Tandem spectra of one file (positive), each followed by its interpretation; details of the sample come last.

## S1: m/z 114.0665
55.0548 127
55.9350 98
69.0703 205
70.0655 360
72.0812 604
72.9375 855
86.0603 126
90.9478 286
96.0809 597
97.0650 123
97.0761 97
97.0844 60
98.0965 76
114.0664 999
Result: Best ion formula, uncertain: C4H8N3O+. RT 3 s.

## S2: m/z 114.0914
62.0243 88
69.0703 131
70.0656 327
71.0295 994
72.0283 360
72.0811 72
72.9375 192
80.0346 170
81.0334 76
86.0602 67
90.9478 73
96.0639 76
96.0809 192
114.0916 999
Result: Ion C6H12NO+, likely [M+H]+ of C6H11NO; structure open. Some main peaks are unassigned, so the spectrum may be mixed. RT 13 s.

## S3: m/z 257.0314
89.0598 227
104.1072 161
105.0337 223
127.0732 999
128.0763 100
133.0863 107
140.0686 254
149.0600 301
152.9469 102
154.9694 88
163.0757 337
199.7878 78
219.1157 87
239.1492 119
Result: Fragments with one fitting formula: 133.0863 C6H13O3+, 89.0598 C4H9O2+. Commonly read as 89.0598 (polyethylene glycol unit), though other structures fit. RT 32 s.

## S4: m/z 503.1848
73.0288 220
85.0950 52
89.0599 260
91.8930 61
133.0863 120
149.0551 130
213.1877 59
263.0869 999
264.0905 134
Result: Fragments with one fitting formula: 133.0863 C6H13O3+, 89.0599 C4H9O2+, 73.0288 C3H5O2+. Commonly read as 89.0599 (polyethylene glycol unit), though other structures fit. RT 160 s.

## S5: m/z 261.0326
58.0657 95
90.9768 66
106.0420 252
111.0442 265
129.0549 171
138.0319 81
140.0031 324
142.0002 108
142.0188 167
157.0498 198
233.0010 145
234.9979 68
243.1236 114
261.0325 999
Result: Ion formula C7H16Cl2N2O2P+; adduct and structure open. RT 179 s.

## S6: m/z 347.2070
80.9482 190
88.0759 149
90.9766 111
95.0855 107 C7H11+
97.0650 501 C6H9O+
123.0807 351 C8H11O+
125.0600 108 C7H9O2+
125.0963 136 C8H13O+
141.0912 999 C8H13O2+
151.0756 318 C9H11O2+
159.1020 126 C8H15O3+
169.0860 162 C9H13O3+
187.0966 121 C9H15O4+
201.1122 116 C10H17O4+
Result: Best ion formula, uncertain: C17H31O7+. RT 206 s.
Ranked candidates for C17H30O7 [M+H]+: CC(C)(C)C(=O)CCC(=O)OC(C(=O)C(C)(C)C)C(O)(CO)CO: 14%; CCC(O)CC(C)OC(=O)CCC(CC(C)(C)C(=O)OC)C(=O)O: 4%; other: 82%

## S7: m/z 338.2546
59.0497 899 C3H7O+
89.0599 999 C4H9O2+
97.0648 44 C6H9O+
101.0599 134 C5H9O2+
103.0756 365 C5H11O2+
123.0418 50
147.1019 453 C7H15O3+
148.1054 48
161.1172 52 C8H17O3+
179.8489 43
205.1439 130 C10H21O4+
315.1655 88
Result: Best ion formula, uncertain: C16H36NO6+. RT 224 s.

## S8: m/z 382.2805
59.0497 452 C3H7O+
85.0650 50 C5H9O+
87.0442 195 C4H7O2+
89.0599 999 C4H9O2+
101.0599 110 C5H9O2+
103.0755 311 C5H11O2+
125.0962 44 C8H13O+
129.0913 44 C7H13O2+
133.0862 444 C6H13O3+
147.1018 177 C7H15O3+
155.0318 109
191.1280 72 C9H19O4+
229.1435 59
251.1263 130
Result: Best ion formula, uncertain: C18H40NO7+. RT 225 s.

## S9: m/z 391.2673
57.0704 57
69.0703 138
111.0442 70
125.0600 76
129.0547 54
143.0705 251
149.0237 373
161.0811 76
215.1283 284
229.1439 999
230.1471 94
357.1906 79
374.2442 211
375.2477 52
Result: Fragments with one fitting formula: 161.0811 C7H13O4+, 143.0705 C7H11O3+, 129.0547 C6H9O3+, 125.0600 C7H9O2+, 111.0442 C6H7O2+, 69.0703 C5H9+, 57.0704 C4H9+. RT 228 s.

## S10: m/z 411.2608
57.0705 328 C4H9+
90.9768 100
117.8878 99
157.8087 79
182.1378 75
183.8867 81
235.1079 107 C12H15N2O3+
275.1757 186 C16H23N2O2+
291.1945 413 C16H25N3O2+•
292.1964 91
318.1814 999 C17H24N3O3+ (C3H11NO2 lost)
319.1849 189
394.2342 568 C20H32N3O5+ (NH3 lost)
395.2368 132
Result: Best ion formula, uncertain: C20H35N4O5+. RT 240 s.

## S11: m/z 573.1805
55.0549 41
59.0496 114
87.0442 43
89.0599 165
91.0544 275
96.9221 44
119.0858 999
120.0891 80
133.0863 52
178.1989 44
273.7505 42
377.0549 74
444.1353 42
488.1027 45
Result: Fragments with one fitting formula: 133.0863 C6H13O3+, 119.0858 C9H11+, 91.0544 C7H7+, 89.0599 C4H9O2+, 59.0496 C3H7O+. Commonly read as 91.0544 (benzyl or tropylium), 89.0599 (polyethylene glycol unit), though other structures fit. RT 282 s.

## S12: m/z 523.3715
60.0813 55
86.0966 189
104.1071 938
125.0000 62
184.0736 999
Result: Fragments with one fitting formula: 104.1071 C5H14NO+, 86.0966 C5H12N+, 60.0813 C3H10N+. Commonly read as 104.1071 (choline), though other structures fit. RT 337 s.

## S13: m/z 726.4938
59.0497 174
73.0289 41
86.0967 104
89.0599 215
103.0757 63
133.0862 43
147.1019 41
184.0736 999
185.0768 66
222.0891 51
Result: Fragments with one fitting formula: 103.0757 C5H11O2+, 89.0599 C4H9O2+, 86.0967 C5H12N+, 59.0497 C3H7O+. Commonly read as 89.0599 (polyethylene glycol unit), though other structures fit. Formula candidates: C43H68NO8+ 0.14. RT 378 s.

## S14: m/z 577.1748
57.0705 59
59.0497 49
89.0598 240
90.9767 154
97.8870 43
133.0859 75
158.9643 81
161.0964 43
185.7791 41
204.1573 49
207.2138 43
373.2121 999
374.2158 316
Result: Fragments with one fitting formula: 133.0859 C6H13O3+, 89.0598 C4H9O2+. Commonly read as 89.0598 (polyethylene glycol unit), though other structures fit. RT 383 s.

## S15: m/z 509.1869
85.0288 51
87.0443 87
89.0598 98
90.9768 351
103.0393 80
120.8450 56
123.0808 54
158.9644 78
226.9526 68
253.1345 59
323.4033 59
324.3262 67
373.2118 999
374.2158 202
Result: Fragments with one fitting formula: 123.0808 C8H11O+, 103.0393 C4H7O3+, 89.0598 C4H9O2+, 87.0443 C4H7O2+, 85.0288 C4H5O2+. RT 384 s.

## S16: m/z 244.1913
81.0701 400 C6H9+
83.0858 328 C6H11+
90.9769 153
95.0857 215 C7H11+
97.1014 151 C7H13+
107.0857 194 C8H11+
107.9671 419
121.1015 224 C9H13+
135.1171 169 C10H15+
162.9072 651
163.1485 411 C12H19+ (CH7NO3 lost)
180.1750 290 C12H22N+ (CH2O2 + H2O lost)
181.1589 248 C12H21O+ (CH5NO2 lost)
226.1805 999 C13H24NO2+ (H2O lost)
Result: Ion C13H26NO3+, likely [M+H]+ of C13H25NO3; structure open. RT 408 s.

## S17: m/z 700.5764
252.2692 108 C17H34N+
264.2690 999 C18H34N+
265.2724 162
282.2801 63 C18H36NO+
Result: A weak lead: HexCer 34:1;O2, C40H77NO8, [M+H]+. RT 473 s.

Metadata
Organism or sample type: Mus musculus
Instrument: Q Exactive
Sample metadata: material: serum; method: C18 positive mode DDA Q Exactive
Title: Maternal Infant Mouse Antibiotics
Repository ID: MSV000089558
